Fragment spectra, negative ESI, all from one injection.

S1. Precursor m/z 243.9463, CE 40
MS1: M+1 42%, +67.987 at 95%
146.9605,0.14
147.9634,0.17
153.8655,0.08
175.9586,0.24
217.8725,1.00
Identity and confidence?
Reads as inorganic or metal-containing ion. RT 601 s.

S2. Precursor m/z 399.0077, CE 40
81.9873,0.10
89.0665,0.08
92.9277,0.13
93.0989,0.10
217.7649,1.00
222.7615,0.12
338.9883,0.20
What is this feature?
Reads as inorganic or metal-containing ion. The spectrum may be mixed. RT 603 s.

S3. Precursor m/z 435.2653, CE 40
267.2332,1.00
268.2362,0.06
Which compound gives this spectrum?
Tentative formulas, best first: C25H40O4P- 0.74. If right, neutral C25H41O4P, [M-H]-. The spectrum may be mixed. RT 606 s.

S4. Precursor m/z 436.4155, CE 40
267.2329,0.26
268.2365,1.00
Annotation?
Tentative formulas, best first: C28H54NO2- 0.67. If right, neutral C28H55NO2, [M-H]-. The spectrum may be mixed. RT 607 s.

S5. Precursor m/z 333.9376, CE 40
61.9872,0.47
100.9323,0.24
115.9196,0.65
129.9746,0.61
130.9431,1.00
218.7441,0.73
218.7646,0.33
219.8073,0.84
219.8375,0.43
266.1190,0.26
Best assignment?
Reads as inorganic or metal-containing ion. RT 609 s.

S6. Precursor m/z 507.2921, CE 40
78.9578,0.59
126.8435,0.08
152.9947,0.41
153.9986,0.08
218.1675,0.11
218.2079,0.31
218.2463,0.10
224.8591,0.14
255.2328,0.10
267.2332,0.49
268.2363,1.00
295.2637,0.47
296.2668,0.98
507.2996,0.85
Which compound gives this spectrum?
C24H45NO8P-; most likely C24H46NO8P as [M-H]-. No structure assigned. What was isolated is the M+1 isotope of that ion. The spectrum may be mixed. RT 609 s.

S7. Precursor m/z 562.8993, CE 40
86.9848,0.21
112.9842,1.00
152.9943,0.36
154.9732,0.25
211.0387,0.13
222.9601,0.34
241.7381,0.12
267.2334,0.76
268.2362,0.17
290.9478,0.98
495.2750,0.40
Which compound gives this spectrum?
Reads as inorganic or metal-containing ion. The spectrum may be mixed. RT 615 s.

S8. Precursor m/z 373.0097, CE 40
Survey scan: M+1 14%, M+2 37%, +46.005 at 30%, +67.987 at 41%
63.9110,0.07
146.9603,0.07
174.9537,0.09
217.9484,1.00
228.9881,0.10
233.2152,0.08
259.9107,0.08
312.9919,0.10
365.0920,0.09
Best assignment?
Reads as inorganic or metal-containing ion. RT 616 s.

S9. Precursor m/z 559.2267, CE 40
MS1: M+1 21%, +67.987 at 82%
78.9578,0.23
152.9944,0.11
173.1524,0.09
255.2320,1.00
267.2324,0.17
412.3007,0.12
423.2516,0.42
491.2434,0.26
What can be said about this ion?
Tentative formulas, best first: C26H40O11P- 0.36. RT 616 s.

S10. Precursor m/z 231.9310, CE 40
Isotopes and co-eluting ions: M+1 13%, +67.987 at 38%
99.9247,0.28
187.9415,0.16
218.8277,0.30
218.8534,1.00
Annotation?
Reads as inorganic or metal-containing ion. RT 616 s.

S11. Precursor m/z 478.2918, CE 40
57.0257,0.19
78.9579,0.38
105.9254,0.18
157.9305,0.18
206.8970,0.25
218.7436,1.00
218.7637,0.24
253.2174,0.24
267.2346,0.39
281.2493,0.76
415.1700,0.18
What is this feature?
Tentative composition C23H45NO7P-. This scan alone may not settle the call. Some main peaks are unassigned, so the spectrum may be mixed. The spectrum may be mixed. RT 617 s.

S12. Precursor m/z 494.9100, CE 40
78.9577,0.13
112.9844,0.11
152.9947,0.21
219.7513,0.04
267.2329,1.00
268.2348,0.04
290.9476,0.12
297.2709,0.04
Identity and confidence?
Reads as inorganic or metal-containing ion. The spectrum may be mixed. RT 617 s.

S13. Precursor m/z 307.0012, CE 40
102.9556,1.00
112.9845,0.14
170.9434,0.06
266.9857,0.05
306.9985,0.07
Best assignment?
Reads as inorganic or metal-containing ion. The spectrum may be mixed. RT 618 s.

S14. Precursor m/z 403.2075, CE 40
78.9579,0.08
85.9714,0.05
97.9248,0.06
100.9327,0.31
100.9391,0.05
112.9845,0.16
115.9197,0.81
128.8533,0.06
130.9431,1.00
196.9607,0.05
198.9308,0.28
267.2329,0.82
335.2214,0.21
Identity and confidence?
Tentative composition C18H36NaO6S-. This ion alone may not settle the call. The spectrum may be mixed. RT 619 s.

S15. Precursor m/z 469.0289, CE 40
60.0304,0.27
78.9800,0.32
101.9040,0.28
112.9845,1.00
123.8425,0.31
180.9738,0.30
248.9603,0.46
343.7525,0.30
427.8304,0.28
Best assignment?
Reads as inorganic or metal-containing ion. The spectrum may be mixed. RT 619 s.

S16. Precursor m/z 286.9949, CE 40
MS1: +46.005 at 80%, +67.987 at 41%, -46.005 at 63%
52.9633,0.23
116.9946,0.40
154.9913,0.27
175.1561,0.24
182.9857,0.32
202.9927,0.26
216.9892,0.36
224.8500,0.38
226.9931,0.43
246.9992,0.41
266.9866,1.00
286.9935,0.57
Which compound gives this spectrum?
Tentative formulas, best first: C10H5F2N2O4S- 0.53. Assuming C10H5F2N2O4S-: main product ions: 216.9892 C7H3F2N2O2S-, 116.9946 C2HN2O4-. Losses from the precursor: HF to 266.9866. RT 620 s.

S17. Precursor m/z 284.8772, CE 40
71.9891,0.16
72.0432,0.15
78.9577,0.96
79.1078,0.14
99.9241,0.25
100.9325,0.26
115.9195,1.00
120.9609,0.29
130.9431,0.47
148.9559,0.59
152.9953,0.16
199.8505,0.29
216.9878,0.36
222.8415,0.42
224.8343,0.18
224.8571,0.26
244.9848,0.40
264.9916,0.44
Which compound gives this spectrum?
Reads as inorganic or metal-containing ion. The spectrum may be mixed. RT 621 s.

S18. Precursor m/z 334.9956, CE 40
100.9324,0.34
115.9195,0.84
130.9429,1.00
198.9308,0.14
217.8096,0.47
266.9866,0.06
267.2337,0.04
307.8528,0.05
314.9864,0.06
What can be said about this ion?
Reads as inorganic or metal-containing ion. The spectrum may be mixed. RT 638 s.

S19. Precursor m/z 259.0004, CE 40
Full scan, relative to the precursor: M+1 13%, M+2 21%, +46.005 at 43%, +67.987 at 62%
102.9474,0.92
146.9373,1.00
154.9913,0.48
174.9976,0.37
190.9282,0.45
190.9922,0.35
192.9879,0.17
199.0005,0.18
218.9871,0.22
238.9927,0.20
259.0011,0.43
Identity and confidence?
Reads as copper adduct ion (CuC6H11N3O3Na-). RT 639 s.

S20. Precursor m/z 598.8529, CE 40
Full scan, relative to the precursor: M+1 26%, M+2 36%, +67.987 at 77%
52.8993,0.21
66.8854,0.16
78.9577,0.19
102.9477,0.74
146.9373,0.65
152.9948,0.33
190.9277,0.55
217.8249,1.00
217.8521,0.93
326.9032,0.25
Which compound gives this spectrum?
Reads as inorganic or metal-containing ion. RT 640 s.

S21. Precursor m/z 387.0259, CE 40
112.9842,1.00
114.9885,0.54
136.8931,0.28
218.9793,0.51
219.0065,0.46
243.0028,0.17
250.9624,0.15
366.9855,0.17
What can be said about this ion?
Tentative formulas, best first: C15H10F3N2O5S- 0.09. The spectrum may be mixed. RT 643 s.

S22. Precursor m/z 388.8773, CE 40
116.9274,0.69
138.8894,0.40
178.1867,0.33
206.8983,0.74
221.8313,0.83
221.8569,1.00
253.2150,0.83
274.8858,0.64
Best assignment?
Reads as inorganic or metal-containing ion. The spectrum may be mixed. RT 658 s.

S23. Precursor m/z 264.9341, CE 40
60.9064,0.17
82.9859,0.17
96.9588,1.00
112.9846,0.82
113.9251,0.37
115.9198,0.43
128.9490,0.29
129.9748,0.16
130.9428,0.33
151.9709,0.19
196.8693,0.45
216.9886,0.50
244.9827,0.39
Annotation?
Reads as inorganic or metal-containing ion. The spectrum may be mixed. RT 663 s.

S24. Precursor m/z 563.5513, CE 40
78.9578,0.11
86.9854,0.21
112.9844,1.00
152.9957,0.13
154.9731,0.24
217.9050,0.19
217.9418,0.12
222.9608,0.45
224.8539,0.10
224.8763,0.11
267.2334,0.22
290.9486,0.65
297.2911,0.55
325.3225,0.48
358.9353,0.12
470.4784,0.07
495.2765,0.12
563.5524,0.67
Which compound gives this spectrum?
Reads as inorganic or metal-containing ion. The spectrum may be mixed. RT 665 s.

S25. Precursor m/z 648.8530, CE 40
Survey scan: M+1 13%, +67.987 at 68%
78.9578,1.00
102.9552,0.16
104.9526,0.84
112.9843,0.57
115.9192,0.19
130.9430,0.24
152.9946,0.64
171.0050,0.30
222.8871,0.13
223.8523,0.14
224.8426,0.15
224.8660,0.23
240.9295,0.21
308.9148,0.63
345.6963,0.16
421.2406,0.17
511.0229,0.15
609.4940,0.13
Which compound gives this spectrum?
Reads as inorganic or metal-containing ion. RT 666 s.

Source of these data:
Sample origin: Edwardsiella tarda
Mass spectrometer: Agilent 6470A
Medium: M9 minimal medium
Time: 5 h
Treatment: exogenous L-arginine
Strain: ATCC 15947
Material: Bacterial cells
Sample: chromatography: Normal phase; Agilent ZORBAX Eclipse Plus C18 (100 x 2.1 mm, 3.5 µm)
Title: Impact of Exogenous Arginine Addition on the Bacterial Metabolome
